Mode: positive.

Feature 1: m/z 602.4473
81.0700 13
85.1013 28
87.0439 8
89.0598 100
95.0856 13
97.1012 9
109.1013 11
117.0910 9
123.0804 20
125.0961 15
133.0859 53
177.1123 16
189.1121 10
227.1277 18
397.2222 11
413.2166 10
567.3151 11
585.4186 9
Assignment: Likely formula C29H60O11 ([M+NH4]+, ion C29H64NO11+). Likely class: Organooxygen compounds. A better scan would help confirm this. Confidence 0.91. Observed at 5.5 min.
Annotated peaks: 585.4186: C29H61O11+ (loss of NH3) | 227.1277: C12H19O4+ | 189.1121: C9H17O4+ | 177.1123: C8H17O4+ | 133.0859: C6H13O3+ | 125.0961: C8H13O+ | 123.0804: C8H11O+ | 117.0910: C6H13O2+ | 109.1013: C8H13+ | 97.1012: C7H13+ | 95.0856: C7H11+ | 89.0598: C4H9O2+ | 87.0439: C4H7O2+ | 85.1013: C6H13+ | 81.0700: C6H9+
Ranked candidates for C29H60O11 [M+NH4]+: CCCCCCCCCOCCOCCOCCOCCOCCOCCOCCOCCOCCOCCO 17% | CCCCCCCC(C)OCCOCCOCCOCCOCCOCCOCCOCCOCCOCCO (in silico) 3% | not listed 80%

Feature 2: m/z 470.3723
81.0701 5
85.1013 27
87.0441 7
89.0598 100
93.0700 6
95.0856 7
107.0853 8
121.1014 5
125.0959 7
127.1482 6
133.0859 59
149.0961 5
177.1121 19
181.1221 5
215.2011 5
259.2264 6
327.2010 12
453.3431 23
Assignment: Small ions: 133.0859 C6H13O3+, 127.1482 C9H19+, 125.0959 C8H13O+, 121.1014 C9H13+, 107.0853 C8H11+, 95.0856 C7H11+, 93.0700 C7H9+, 89.0598 C4H9O2+, 87.0441 C4H7O2+, 85.1013 C6H13+. Observed at 5.5 min.

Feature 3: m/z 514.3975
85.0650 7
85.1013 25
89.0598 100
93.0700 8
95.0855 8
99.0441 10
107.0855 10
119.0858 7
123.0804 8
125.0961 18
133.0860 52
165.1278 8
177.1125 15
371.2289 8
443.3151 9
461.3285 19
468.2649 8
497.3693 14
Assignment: Likely formula C25H52O9 ([M+NH4]+, ion C25H56NO9+). Confidence 0.84. Observed at 5.5 min.
Annotated peaks: 497.3693: C25H53O9+ (loss of NH3) | 371.2289: C16H35O9+ | 177.1125: C8H17O4+ | 165.1278: C11H17O+ | 133.0860: C6H13O3+ | 125.0961: C8H13O+ | 123.0804: C8H11O+ | 119.0858: C9H11+ | 107.0855: C8H11+ | 99.0441: C5H7O2+ | 95.0855: C7H11+ | 93.0700: C7H9+ | 89.0598: C4H9O2+ | 85.1013: C6H13+ | 85.0650: C5H9O+
Ranked candidates for C25H52O9 [M+NH4]+: CCCCCCCCCOCCOCCOCCOCCOCCOCCOCCOCCO 38% | not listed 62%

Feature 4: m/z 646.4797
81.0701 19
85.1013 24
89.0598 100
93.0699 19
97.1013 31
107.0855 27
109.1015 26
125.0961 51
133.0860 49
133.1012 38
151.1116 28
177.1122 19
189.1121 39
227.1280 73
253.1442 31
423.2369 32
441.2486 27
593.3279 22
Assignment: Ranked ion formulas (unconfirmed): C35H69NO7P+ (88% of fragment height). If right, neutral C35H68NO7P, [M+H]+. Assuming C35H69NO7P+: main product ions: 253.1442 C14H21O4+, 227.1280 C12H19O4+, 189.1121 C9H17O4+, 151.1116 C10H15O+, 133.1012 C10H13+, 125.0961 C8H13O+, 109.1015 C8H13+, 107.0855 C8H11+, 97.1013 C7H13+, 93.0699 C7H9+, 85.1013 C6H13+, 81.0701 C6H9+. Observed at 5.5 min.

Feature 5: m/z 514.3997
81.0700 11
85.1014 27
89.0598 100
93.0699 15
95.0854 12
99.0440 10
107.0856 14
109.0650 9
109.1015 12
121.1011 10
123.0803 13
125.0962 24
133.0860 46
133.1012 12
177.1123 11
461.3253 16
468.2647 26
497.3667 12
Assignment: Small ions: 133.1012 C10H13+, 133.0860 C6H13O3+, 125.0962 C8H13O+, 123.0803 C8H11O+, 121.1011 C9H13+, 109.1015 C8H13+, 109.0650 C7H9O+, 107.0856 C8H11+, 99.0440 C5H7O2+, 95.0854 C7H11+, 93.0699 C7H9+, 89.0598 C4H9O2+, 85.1014 C6H13+, 81.0700 C6H9+. Observed at 5.5 min.

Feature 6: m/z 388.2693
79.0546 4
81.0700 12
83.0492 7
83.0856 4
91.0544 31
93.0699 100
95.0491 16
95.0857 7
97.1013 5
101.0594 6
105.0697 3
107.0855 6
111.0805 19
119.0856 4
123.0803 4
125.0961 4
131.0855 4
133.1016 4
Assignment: Best ion formula, uncertain: C20H38NO6+. Confidence 0.73. Observed at 5.5 min.
Annotated peaks: 133.1016: C10H13+ | 119.0856: C9H11+ | 111.0805: C7H11O+ | 107.0855: C8H11+ | 101.0594: C5H9O2+ | 97.1013: C7H13+ | 95.0857: C7H11+ | 95.0491: C6H7O+ | 93.0699: C7H9+ | 91.0544: C7H7+ | 83.0492: C5H7O+ | 81.0700: C6H9+ | 79.0546: C6H7+

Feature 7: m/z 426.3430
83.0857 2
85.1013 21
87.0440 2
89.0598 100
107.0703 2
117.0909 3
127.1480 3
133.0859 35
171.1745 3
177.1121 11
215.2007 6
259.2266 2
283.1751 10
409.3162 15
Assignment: Tentatively CCCCCCCCCOCCOCCOCCOCCOCCOCCO (C21H44O7, [M+NH4]+). Confidence 0.66. Observed at 5.5 min.
Annotated peaks: 409.3162: C21H45O7+ (loss of NH3) | 283.1751: C12H27O7+ | 215.2007: C13H27O2+ | 177.1121: C8H17O4+ | 133.0859: C6H13O3+ | 89.0598: C4H9O2+ | 85.1013: C6H13+
Ranked candidates for C21H44O7 [M+NH4]+: CCCCCCCCCOCCOCCOCCOCCOCCOCCO 66% | not listed 34%

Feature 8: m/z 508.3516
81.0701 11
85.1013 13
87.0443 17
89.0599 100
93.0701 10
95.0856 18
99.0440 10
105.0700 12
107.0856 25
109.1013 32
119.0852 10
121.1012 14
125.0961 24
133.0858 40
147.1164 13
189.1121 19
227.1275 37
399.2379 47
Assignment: Small ions: 147.1164 C11H15+, 133.0858 C6H13O3+, 125.0961 C8H13O+, 121.1012 C9H13+, 119.0852 C9H11+, 109.1013 C8H13+, 107.0856 C8H11+, 105.0700 C8H9+, 99.0440 C5H7O2+, 95.0856 C7H11+, 93.0701 C7H9+, 89.0599 C4H9O2+, 87.0443 C4H7O2+, 85.1013 C6H13+, 81.0701 C6H9+. Observed at 5.5 min.

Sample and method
Organism listed for the study: Homo sapiens
Instrument: Q Exactive
Study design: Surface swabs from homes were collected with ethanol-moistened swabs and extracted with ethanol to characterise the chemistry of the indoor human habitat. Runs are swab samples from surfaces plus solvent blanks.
Setting: house
Material: surface swab
Extract: ethanol
Study: Homechem LCMS data
Repository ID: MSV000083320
